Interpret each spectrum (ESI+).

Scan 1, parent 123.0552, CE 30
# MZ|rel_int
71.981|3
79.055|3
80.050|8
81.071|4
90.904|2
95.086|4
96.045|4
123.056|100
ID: [M+H]+ of C6H6N2O, probably Nicotinamide, NC(=O)c1cccnc1. tR 512 s.

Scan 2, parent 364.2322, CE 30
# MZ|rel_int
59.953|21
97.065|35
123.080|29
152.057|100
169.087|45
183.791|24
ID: Tentative composition C17H34NO7+. Another ion of the same compound would help confirm this. Much of the strong signal is not assigned to this ion. tR 514 s.

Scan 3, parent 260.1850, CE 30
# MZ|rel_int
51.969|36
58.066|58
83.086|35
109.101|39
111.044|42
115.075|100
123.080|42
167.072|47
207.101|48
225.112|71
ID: Tentative composition C13H26NO4+. Confidence 0.62. tR 520 s.
Peaks:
  123.080 C8H11O+ (loss of C5H15NO3)
  115.075 C6H11O2+ (loss of C7H15NO2)
  111.044 C6H7O2+ (loss of C7H19NO2)
  109.101 C8H13+ (loss of C5H13NO4)
  83.086 C6H11+ (loss of C7H15NO4)
  58.066 C3H8N+

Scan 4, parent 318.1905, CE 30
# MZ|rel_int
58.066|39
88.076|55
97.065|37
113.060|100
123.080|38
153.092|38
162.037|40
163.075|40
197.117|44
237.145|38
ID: Tentative composition C15H28NO6+. Confidence 0.61. tR 514 s.
Peaks:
  197.117 C11H17O3+ (loss of C4H11NO3)
  163.075 C10H11O2+ (loss of C5H17NO4)
  153.092 C9H13O2+ (loss of C6H15NO4)
  123.080 C8H11O+ (loss of C7H17NO5)
  113.060 C6H9O2+
  97.065 C6H9O+
  88.076 C4H10NO+
  58.066 C3H8N+

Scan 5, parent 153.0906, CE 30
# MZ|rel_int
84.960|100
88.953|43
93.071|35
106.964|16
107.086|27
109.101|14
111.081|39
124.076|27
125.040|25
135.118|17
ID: C9H13O2+; most likely C9H12O2 as [M+H]+. No structure assigned. Much of the strong signal is not assigned to this ion. tR 516 s.

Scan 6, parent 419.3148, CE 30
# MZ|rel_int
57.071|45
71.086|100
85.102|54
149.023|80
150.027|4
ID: Low-mass fragments fit 85.102 C6H13+, 71.086 C5H11+. tR 521 s.

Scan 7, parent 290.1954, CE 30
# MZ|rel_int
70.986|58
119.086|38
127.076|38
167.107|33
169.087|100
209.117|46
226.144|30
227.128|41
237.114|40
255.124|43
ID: Tentative composition C14H28NO5+. Confidence 0.51. tR 512 s.
Peaks:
  227.128 C12H19O4+ (loss of C2H9NO)
  226.144 C12H20NO3+ (loss of C2H8O2)
  209.117 C12H17O3+ (loss of C2H11NO2)
  127.076 C7H11O2+ (loss of C7H17NO3)
  119.086 C9H11+ (loss of C5H17NO5)

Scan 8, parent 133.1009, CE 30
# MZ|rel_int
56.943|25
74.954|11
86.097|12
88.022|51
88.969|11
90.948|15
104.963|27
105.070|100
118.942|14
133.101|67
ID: Mass differences fit C2H4 to 105.070. Low-mass fragments fit 105.070 C8H9+. tR 509 s.

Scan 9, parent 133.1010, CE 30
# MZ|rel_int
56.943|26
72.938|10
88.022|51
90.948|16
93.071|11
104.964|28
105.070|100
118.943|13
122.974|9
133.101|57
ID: The ion is C10H13+. tR 522 s.

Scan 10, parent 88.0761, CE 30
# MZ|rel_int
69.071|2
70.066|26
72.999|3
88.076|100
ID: The ion is C4H10NO+. Confidence 0.92. tR 509 s.
Possible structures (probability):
  Diethanolamine, OCCNCCO as [M+H-H2O]+ 0.28
  1,2-dimethylaziridin-2-ol, CN1CC1(C)O as [M+H]+ 0.05
  2-(1-Aziridinyl)ethanol, OCCN1CC1 as [M+H]+ 0.04
  other 0.63
Peaks:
  88.076 C4H10NO+ precursor
  70.066 C4H8N+ (loss of H2O)

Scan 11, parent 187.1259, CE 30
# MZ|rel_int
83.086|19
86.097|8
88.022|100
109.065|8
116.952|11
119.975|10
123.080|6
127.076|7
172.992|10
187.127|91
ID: [M+H]+ of C9H18N2S; best candidate, uncertain: 3-cyclohexyl-1,1-dimethylthiourea, CN(C)C(=S)NC1CCCCC1. A better scan would help confirm this. Confidence 0.57. tR 510 s.
Possible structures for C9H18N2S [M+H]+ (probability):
  3-cyclohexyl-1,1-dimethylthiourea, CN(C)C(=S)NC1CCCCC1 0.57
  other 0.43
Peaks:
  187.127 C9H19N2S+ precursor
  88.022 C3H6NS+ (loss of C6H13N)
  86.097 C5H12N+ (loss of C4H7NS)
  83.086 C6H11+ (loss of C3H8N2S)

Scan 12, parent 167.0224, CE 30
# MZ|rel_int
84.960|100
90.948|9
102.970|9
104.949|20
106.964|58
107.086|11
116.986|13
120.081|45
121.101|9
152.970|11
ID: Reads as inorganic or metal-containing ion. Confidence 0.80. tR 513 s.

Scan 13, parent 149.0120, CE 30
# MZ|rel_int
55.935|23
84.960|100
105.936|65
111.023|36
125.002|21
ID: Reads as inorganic or metal-containing ion. Confidence 0.80. tR 518 s.

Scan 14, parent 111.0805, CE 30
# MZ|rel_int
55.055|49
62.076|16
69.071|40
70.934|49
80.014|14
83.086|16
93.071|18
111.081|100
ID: The ion is C7H11O+. A better scan would help confirm this. tR 522 s.

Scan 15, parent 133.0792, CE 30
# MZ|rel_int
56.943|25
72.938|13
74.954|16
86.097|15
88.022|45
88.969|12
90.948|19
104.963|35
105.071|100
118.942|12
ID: Tentative composition C5H13N2S+. Much of the strong signal is not assigned to this ion. tR 509 s.

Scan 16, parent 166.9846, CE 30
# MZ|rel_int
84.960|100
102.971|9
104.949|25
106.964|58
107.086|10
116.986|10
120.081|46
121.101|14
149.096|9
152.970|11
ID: Reads as inorganic or metal-containing ion. Confidence 0.80. tR 515 s.

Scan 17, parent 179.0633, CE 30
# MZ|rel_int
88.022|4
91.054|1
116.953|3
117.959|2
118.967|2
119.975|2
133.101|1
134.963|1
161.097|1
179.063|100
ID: Reads as inorganic or metal-containing ion. A better scan would help confirm this. Confidence 0.78. tR 513 s.

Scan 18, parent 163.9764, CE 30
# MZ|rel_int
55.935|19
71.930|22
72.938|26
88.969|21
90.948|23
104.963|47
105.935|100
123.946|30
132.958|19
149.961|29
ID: Reads as inorganic or metal-containing ion. Confidence 0.80. tR 514 s.

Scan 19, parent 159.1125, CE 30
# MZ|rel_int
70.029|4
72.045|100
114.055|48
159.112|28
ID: [M+H]+ of C7H14N2O2; best candidate, uncertain: N,N-dimethylmorpholine-4-carboxamide, CN(C)C(=O)N1CCOCC1. Confidence 0.55. tR 512 s.
Possible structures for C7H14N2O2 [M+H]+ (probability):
  N,N-dimethylmorpholine-4-carboxamide, CN(C)C(=O)N1CCOCC1 0.55
  other 0.45
Peaks:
  159.112 C7H15N2O2+ precursor
  114.055 C5H8NO2+ (loss of C2H7N)
  72.045 C3H6NO+ (loss of C4H9NO)
  70.029 C3H4NO+ (loss of C4H11NO)

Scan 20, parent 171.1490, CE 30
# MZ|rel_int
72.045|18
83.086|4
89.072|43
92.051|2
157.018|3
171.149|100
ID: [M+H]+ of C9H18N2O; best candidate, uncertain: 3-Cyclohexyl-1,1-dimethylurea, CN(C)C(=O)NC1CCCCC1. Confidence 0.65. tR 514 s.
Possible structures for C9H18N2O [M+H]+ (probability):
  3-Cyclohexyl-1,1-dimethylurea, CN(C)C(=O)NC1CCCCC1 0.65
  other 0.35
Peaks:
  171.149 C9H19N2O+ precursor
  92.051 C6H6N+ (loss of C3H13NO)
  89.072 C3H9N2O+ (loss of C6H10)
  83.086 C6H11+ (loss of C3H8N2O)
  72.045 C3H6NO+ (loss of C6H13N)

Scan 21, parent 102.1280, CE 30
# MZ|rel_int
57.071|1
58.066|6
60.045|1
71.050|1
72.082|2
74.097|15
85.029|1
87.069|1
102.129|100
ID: [M+H]+ of C6H15N, probably Triethylamine, CCN(CC)CC. Likely class: Organonitrogen compounds. Confidence 0.77. tR 509 s.
Possible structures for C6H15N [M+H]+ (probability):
  Triethylamine, CCN(CC)CC 0.77
  other 0.23
Peaks:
  102.129 C6H16N+ precursor
  74.097 C4H12N+ (loss of C2H4)
  72.082 C4H10N+ (loss of C2H6)
  58.066 C3H8N+ (loss of C3H8)
  57.071 C4H9+ (loss of C2H7N)

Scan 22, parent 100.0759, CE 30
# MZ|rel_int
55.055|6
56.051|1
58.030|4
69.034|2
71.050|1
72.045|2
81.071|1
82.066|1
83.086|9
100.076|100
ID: Tentative composition C5H10NO+. Confidence 0.85. tR 511 s.
Peaks:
  100.076 C5H10NO+ precursor
  82.066 C5H8N+ (loss of H2O)
  72.045 C3H6NO+ (loss of C2H4)
  71.050 C4H7O+ (loss of CH3N)
  69.034 C4H5O+ (loss of CH5N)
  58.030 C2H4NO+ (loss of C3H6)
  56.051 C3H6N+ (loss of C2H4O)
  55.055 C4H7+ (loss of CH3NO)

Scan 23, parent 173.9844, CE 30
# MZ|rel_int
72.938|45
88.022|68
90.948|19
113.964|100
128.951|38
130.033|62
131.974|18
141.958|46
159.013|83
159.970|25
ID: Reads as inorganic or metal-containing ion. Confidence 0.80. tR 509 s.

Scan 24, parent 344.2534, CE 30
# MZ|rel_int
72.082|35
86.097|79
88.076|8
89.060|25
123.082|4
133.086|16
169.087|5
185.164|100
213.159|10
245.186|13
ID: The ion is C17H34N3O4+. Likely class: Polypeptides. Confidence 1.00. tR 511 s.
Peaks:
  245.186 C12H25N2O3+ (loss of C5H9NO)
  169.087 C9H13O3+ (loss of C8H21N3O)
  123.082 C8H11O+
  88.076 C4H10NO+
  86.097 C5H12N+
  72.082 C4H10N+

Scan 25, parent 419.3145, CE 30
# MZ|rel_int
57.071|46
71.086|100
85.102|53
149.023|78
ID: Low-mass fragments fit 85.102 C6H13+, 71.086 C5H11+. tR 510 s.

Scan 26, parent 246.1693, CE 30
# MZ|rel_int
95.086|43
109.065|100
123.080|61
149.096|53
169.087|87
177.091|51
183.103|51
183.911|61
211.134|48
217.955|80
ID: Tentative composition C12H24NO4+. Confidence 0.79. tR 510 s.
Peaks:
  211.134 C12H19O3+ (loss of H2O + NH3)
  183.103 C10H15O3+ (loss of C2H9NO)
  169.087 C9H13O3+ (loss of C3H11NO)
  149.096 C10H13O+ (loss of C2H11NO3)
  123.080 C8H11O+ (loss of C4H13NO3)
  109.065 C7H9O+ (loss of C5H15NO3)
  95.086 C7H11+ (loss of C5H13NO4)

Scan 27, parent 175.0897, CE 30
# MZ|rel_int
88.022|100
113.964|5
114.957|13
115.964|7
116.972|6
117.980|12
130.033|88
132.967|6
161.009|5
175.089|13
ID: C7H15N2OS+; most likely C7H14N2OS as [M+H]+. No structure assigned. Confidence 0.89. tR 515 s.
Possible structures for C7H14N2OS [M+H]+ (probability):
  N,N-dimethylmorpholine-4-carbothioamide, CN(C)C(=S)N1CCOCC1 0.37
  other 0.63
Peaks:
  175.089 C7H15N2OS+ precursor
  130.033 C5H8NOS+ (loss of C2H7N)
  88.022 C3H6NS+ (loss of C4H9NO)

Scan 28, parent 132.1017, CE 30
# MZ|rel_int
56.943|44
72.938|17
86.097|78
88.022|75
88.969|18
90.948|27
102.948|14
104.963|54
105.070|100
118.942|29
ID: The ion is C6H14NO2+. Much of the strong signal is not assigned to this ion. tR 509 s.

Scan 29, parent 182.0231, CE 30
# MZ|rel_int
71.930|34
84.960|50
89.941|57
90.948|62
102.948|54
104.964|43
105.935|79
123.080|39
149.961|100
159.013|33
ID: Reads as inorganic or metal-containing ion. Confidence 0.80. tR 517 s.

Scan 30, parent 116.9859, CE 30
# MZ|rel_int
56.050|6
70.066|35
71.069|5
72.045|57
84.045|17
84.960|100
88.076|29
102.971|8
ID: Mass differences fit CH4O to 84.960. tR 519 s.

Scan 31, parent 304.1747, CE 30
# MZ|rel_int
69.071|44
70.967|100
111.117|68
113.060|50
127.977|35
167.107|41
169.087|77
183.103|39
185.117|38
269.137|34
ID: Tentative composition C14H26NO6+. A better scan would help confirm this. Confidence 0.84. tR 512 s.
Peaks:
  183.103 C10H15O3+ (loss of C4H11NO3)
  169.087 C9H13O3+ (loss of C5H13NO3)
  167.107 C10H15O2+ (loss of C4H11NO4)
  113.060 C6H9O2+ (loss of C8H17NO4)
  111.117 C8H15+ (loss of C6H11NO6)
  69.071 C5H9+

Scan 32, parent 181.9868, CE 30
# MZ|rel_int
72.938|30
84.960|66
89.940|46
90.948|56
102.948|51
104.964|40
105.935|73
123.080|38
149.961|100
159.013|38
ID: Reads as inorganic or metal-containing ion. Confidence 0.80. tR 516 s.

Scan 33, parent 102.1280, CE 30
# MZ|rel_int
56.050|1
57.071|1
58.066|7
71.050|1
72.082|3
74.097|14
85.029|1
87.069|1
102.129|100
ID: [M+H]+ of C6H15N, probably Triethylamine, CCN(CC)CC. Likely class: Organonitrogen compounds. Confidence 0.77. tR 520 s.
Possible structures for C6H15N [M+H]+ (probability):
  Triethylamine, CCN(CC)CC 0.77
  other 0.23
Peaks:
  102.129 C6H16N+ precursor
  74.097 C4H12N+ (loss of C2H4)
  72.082 C4H10N+ (loss of C2H6)
  58.066 C3H8N+ (loss of C3H8)
  57.071 C4H9+ (loss of C2H7N)

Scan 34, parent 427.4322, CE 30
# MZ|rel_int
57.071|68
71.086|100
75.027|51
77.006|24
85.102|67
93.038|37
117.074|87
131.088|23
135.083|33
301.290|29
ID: Low-mass fragments fit 85.102 C6H13+, 71.086 C5H11+. tR 519 s.

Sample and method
Species: Homo sapiens
Instrument: Agilent 6545 QTOF
Extract: 80% methanol
Material: breast cancer cells
Genotype: control (empty vector)
Strain: MDA-MB-231
Run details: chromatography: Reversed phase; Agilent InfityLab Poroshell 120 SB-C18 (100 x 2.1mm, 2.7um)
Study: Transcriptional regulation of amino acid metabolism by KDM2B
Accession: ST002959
